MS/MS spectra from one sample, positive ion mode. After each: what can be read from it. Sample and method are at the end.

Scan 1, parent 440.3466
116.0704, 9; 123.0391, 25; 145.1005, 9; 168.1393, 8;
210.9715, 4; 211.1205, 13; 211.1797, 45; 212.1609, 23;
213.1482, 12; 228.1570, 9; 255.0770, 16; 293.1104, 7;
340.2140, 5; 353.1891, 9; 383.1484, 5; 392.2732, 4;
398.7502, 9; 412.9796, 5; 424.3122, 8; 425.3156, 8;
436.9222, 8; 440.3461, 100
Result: No formula scored well. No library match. Retention time: 747 s.

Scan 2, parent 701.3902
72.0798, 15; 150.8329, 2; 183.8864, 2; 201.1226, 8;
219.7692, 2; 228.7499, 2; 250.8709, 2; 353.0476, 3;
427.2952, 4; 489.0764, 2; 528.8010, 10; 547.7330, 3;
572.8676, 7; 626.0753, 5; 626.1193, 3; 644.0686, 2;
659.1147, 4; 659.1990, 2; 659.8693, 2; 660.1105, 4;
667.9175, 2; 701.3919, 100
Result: Tentative composition C30H62NaO16+. This ion alone may not settle the call. Retention time: 747 s.

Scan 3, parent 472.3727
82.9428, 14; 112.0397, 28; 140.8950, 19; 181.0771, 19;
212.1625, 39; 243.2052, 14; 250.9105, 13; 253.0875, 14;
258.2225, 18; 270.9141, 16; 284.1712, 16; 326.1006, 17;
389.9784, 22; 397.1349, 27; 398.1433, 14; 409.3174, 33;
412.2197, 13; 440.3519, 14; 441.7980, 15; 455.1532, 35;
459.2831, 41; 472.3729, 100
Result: No formula scored well. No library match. Retention time: 753 s.

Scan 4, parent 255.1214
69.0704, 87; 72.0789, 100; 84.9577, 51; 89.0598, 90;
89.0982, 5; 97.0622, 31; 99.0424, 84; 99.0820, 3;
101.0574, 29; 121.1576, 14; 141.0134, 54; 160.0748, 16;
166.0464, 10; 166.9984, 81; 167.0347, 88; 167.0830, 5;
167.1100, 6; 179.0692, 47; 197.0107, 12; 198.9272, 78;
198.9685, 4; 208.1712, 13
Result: No formula scored well. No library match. Retention time: 755 s.

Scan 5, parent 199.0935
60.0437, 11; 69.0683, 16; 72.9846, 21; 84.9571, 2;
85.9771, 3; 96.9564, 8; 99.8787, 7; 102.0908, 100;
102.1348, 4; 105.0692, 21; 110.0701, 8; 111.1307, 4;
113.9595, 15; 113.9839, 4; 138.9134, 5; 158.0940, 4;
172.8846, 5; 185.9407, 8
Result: No formula scored well. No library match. Retention time: 758 s.

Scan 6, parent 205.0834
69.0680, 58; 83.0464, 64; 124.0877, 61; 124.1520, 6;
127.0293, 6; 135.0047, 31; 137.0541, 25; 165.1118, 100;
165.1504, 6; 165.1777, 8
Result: Tentative composition C10H14NaO3+. Some main peaks are unassigned, so the spectrum may be mixed. Retention time: 760 s.

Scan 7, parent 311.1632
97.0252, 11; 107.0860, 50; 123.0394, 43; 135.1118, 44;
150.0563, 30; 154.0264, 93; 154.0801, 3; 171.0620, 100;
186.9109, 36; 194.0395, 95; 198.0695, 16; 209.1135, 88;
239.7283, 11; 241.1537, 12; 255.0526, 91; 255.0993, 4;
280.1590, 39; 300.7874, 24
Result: No formula scored well. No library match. Retention time: 761 s.

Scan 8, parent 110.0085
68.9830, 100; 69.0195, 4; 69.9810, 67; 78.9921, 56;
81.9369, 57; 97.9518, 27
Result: Reads as inorganic or metal-containing ion. (p = 0.80). Retention time: 761 s.

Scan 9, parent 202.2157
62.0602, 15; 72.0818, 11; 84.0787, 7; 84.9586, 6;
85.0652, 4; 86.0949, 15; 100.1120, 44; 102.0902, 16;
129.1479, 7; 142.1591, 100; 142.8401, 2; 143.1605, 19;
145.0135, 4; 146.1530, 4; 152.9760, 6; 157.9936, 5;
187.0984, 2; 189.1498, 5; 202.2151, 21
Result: Tentative composition C12H28NO+. This spectrum alone may not be enough to confirm it. (p = 0.68). Retention time: 763 s.
Fragment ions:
- 62.0602 C2H8NO+ loss of C10H20
- 100.1120 C6H14N+ loss of C6H14O
- 102.0902 C5H12NO+ loss of C7H16
- 142.1591 C9H20N+ loss of C3H8O
- 202.2151 C12H28NO+ (precursor)

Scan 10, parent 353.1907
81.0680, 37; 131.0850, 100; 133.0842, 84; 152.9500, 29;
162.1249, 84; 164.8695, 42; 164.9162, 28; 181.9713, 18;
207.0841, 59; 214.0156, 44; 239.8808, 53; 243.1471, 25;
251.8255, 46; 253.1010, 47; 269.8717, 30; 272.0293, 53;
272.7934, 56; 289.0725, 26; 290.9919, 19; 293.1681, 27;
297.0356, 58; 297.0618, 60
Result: Losses from the precursor: C2H4O2 to 293.1681. No formula scored well. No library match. Retention time: 764 s.

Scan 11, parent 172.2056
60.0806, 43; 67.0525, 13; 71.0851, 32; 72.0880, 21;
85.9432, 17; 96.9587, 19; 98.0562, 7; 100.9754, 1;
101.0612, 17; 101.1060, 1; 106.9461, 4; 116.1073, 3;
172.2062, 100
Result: Ion C11H26N+, likely [M+H]+ of C11H25N; structure open. Retention time: 766 s.

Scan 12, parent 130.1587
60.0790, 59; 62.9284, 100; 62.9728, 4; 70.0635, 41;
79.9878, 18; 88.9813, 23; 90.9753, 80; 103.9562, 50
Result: Tentative composition C8H20N+. Some main peaks are unassigned, so the spectrum may be mixed. Retention time: 766 s.

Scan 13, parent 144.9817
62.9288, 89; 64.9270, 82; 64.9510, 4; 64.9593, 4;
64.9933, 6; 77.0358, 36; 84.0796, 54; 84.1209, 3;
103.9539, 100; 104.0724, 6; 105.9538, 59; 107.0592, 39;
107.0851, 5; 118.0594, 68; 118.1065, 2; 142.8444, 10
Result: Reads as inorganic or metal-containing ion. This scan alone may not settle the call. (p = 0.72). Retention time: 766 s.

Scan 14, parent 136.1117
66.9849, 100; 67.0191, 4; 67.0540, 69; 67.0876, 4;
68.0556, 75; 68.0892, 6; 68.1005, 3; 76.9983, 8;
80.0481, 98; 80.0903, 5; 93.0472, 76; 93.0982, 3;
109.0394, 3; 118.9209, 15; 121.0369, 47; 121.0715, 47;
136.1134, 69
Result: Losses from the precursor: C4H8 to 80.0481. No formula scored well. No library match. Retention time: 767 s.

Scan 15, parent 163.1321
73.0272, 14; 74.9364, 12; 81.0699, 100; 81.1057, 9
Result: Ion C8H19O3+, likely [M+H]+ of C8H18O3; structure open. (p = 0.82). Retention time: 769 s.
Fragment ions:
- 81.0699 C6H9+ loss of C2H10O3

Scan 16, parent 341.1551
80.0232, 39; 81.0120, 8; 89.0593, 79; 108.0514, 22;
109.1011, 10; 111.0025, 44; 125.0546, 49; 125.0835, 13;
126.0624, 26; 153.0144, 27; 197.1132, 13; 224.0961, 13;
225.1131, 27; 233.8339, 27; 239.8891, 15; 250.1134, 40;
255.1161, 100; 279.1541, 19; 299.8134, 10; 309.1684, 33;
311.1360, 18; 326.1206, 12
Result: No formula scored well. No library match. Retention time: 772 s.

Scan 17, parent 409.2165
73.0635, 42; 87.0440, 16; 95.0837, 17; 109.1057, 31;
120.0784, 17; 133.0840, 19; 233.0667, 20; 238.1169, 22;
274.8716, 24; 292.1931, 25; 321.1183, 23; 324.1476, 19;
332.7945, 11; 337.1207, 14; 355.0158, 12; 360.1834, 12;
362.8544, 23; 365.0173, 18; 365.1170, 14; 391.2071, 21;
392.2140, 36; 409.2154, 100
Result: Losses from the precursor: H2O to 391.2071. No formula scored well. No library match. Retention time: 778 s.

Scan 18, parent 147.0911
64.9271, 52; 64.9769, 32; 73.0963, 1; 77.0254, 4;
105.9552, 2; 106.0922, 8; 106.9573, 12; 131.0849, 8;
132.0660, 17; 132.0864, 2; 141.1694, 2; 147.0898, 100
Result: No formula scored well. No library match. Retention time: 780 s.

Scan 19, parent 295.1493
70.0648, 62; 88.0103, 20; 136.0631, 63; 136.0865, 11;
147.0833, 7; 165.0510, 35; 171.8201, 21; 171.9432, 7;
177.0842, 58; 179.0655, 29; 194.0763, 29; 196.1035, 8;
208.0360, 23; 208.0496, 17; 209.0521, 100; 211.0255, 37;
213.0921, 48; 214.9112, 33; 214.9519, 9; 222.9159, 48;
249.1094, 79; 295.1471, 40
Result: No formula scored well. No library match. Retention time: 780 s.

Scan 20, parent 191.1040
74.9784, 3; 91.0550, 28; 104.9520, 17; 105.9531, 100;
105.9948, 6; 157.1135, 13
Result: Tentative composition C10H16NaO2+. This scan alone may not settle the call. Some main peaks are unassigned, so the spectrum may be mixed. Retention time: 780 s.

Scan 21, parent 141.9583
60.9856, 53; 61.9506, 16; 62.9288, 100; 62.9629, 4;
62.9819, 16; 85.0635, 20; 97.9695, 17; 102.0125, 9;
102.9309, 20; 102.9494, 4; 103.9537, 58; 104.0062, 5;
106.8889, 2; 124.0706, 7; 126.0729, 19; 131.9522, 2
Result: Reads as inorganic or metal-containing ion. (p = 0.80). Retention time: 782 s.

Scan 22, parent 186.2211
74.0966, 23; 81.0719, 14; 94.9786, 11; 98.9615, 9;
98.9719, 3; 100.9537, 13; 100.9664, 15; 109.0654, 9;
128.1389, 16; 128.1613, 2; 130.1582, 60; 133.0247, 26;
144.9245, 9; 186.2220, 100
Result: Ion formula C12H28N+; adduct and structure open. Retention time: 783 s.

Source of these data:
Sample origin: Homo sapiens
Instrument: 6540 Q-TOF LC/MS
Run details: time: 16 h; treatment: IL-12/IL-18 plus anti-CD3/CD28; material: MAIT cells (CD161+ TCR Va7.2+), intracellular extract
Dataset: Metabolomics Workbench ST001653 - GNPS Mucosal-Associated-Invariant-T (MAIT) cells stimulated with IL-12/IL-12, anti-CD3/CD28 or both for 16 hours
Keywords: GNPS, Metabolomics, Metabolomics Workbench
